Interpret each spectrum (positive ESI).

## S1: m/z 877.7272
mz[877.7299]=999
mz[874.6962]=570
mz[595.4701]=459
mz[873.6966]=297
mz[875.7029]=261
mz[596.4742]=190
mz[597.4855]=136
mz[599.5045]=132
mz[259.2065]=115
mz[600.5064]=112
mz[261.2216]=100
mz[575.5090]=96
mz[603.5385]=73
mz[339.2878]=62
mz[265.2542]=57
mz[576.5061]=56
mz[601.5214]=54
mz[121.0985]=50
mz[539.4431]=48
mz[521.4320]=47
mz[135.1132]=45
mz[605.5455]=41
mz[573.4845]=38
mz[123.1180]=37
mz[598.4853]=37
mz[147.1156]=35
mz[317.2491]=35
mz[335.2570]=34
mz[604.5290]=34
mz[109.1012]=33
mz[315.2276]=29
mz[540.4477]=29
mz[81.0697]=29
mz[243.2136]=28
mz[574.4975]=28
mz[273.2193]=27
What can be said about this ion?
Ion formula C57H97O6+; adduct and structure open. Elutes at 10.0 min.

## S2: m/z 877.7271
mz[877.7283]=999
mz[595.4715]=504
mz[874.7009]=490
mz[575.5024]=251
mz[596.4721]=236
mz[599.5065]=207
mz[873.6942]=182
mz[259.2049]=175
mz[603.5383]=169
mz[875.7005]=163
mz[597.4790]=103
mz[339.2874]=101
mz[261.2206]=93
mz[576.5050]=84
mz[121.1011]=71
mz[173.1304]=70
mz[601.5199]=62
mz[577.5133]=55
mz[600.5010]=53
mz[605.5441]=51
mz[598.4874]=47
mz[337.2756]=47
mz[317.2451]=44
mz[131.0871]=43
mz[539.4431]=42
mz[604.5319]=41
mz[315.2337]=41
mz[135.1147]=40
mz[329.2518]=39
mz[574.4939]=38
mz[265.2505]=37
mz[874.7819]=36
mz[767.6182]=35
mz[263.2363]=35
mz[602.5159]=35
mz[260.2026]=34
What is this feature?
Likely formula C57H96O6 ([M+H]+, ion C57H97O6+). Elutes at 10.5 min.

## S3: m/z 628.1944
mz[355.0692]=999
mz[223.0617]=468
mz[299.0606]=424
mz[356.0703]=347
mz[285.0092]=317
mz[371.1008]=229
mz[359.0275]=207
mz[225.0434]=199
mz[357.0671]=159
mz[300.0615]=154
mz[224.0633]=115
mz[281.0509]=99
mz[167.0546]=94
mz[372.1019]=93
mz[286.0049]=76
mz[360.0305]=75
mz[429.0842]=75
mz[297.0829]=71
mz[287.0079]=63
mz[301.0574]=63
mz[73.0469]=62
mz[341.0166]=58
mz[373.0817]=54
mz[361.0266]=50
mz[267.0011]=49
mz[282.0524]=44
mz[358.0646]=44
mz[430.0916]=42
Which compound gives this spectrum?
Reads as siloxane background ion. Elutes at 9.5 min.

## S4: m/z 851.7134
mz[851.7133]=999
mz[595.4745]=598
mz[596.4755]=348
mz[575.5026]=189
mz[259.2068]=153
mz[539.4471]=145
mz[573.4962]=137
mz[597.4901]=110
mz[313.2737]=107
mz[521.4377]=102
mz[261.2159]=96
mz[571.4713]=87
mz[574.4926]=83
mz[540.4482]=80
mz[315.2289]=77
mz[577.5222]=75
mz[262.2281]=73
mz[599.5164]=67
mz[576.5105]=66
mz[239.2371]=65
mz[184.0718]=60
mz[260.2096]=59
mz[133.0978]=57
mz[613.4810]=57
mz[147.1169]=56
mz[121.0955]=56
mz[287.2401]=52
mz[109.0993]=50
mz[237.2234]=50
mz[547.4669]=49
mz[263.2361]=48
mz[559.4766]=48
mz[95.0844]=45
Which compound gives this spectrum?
Ion formula probably C55H95O6+. Elutes at 9.7 min.
Assigned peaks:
- 95.0844: C7H11+
- 147.1169: C11H15+
- 239.2371: C16H31O+
- 259.2068: C18H27O+
- 262.2281: C18H30O+•
- 263.2361: C18H31O+
- 313.2737: C19H37O3+
- 315.2289: C21H31O2+
- 539.4471: C36H59O3+
- 540.4482: C36H60O3+•
- 547.4669: C35H63O4+
- 571.4713: C37H63O4+
- 574.4926: C37H66O4+•
- 575.5026: C37H67O4+
- 576.5105: C37H68O4+•
- 595.4745: C39H63O4+
- 596.4755: C39H64O4+•
- 597.4901: C39H65O4+
- 613.4810: C39H65O5+
- 851.7133: precursor

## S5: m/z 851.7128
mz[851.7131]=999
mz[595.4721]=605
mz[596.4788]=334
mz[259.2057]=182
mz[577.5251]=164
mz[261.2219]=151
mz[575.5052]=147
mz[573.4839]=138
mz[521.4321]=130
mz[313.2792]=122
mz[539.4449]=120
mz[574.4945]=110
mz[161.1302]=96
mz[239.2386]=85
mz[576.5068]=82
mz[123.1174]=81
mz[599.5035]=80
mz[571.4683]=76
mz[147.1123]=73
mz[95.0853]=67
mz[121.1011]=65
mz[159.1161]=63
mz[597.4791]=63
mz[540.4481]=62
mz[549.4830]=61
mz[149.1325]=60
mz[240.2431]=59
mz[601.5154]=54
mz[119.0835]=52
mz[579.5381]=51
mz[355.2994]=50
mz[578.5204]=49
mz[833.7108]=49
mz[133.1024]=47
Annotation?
Ion formula probably C55H95O6+. Elutes at 10.2 min.
Assigned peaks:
- 95.0853: C7H11+
- 121.1011: C9H13+
- 123.1174: C9H15+
- 149.1325: C11H17+
- 159.1161: C12H15+
- 259.2057: C18H27O+
- 261.2219: C18H29O+
- 355.2994: C25H39O+
- 521.4321: C36H57O2+
- 539.4449: C36H59O3+
- 540.4481: C36H60O3+•
- 549.4830: C35H65O4+
- 571.4683: C37H63O4+
- 573.4839: C37H65O4+
- 574.4945: C37H66O4+•
- 575.5052: C37H67O4+
- 576.5068: C37H68O4+•
- 595.4721: C39H63O4+
- 596.4788: C39H64O4+•
- 599.5035: C39H67O4+
- 601.5154: C39H69O4+
- 851.7131: precursor

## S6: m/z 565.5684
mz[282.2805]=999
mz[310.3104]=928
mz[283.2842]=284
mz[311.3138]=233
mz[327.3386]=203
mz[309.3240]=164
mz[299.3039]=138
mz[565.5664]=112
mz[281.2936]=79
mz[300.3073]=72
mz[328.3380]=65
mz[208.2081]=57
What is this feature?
Ion formula probably C36H73N2O2+. The call may need more than this one scan. Elutes at 11.0 min.

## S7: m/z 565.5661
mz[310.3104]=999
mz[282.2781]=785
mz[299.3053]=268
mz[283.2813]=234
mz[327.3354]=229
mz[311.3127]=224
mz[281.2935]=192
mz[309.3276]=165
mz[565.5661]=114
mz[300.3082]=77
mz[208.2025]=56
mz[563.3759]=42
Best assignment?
Tentatively N-[2-(hexadecanoylamino)ethyl]octadecanamide, CCCCCCCCCCCCCCCCCC(=O)NCCNC(=O)CCCCCCCCCCCCCCC or a related isomer (C36H72N2O2, [M+H]+). Class: Fatty Acyls. Elutes at 10.4 min.
Assigned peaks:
- 281.2935: C18H37N2+
- 282.2781: C18H36NO+
- 299.3053: C18H39N2O+
- 309.3276: C20H41N2+
- 310.3104: C20H40NO+
- 327.3354: C20H43N2O+
- 565.5661: precursor
Ranked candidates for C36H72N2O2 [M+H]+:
- 0.43 N-[2-(hexadecanoylamino)ethyl]octadecanamide, CCCCCCCCCCCCCCCCCC(=O)NCCNC(=O)CCCCCCCCCCCCCCC
- 0.57 other

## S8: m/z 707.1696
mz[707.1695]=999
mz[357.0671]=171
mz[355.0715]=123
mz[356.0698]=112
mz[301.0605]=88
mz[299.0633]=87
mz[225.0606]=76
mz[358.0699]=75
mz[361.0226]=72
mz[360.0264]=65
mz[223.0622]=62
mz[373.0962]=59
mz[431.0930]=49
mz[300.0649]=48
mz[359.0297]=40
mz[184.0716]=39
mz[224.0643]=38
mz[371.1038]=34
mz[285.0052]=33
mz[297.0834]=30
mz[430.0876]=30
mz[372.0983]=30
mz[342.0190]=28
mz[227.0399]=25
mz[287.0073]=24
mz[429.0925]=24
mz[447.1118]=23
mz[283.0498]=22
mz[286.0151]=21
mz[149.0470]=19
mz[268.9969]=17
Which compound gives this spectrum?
Reads as siloxane background ion. A better scan would help confirm this. Elutes at 10.0 min.

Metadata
Acquired on: maXis
Method: C18 reverse phase UHPLC, maXis Impact HD, ESI positive, LC-MS/MS
Run type: blank
Project: GFOP - Food - Italy - Italy plate1
Tags: food, Italy
Accession: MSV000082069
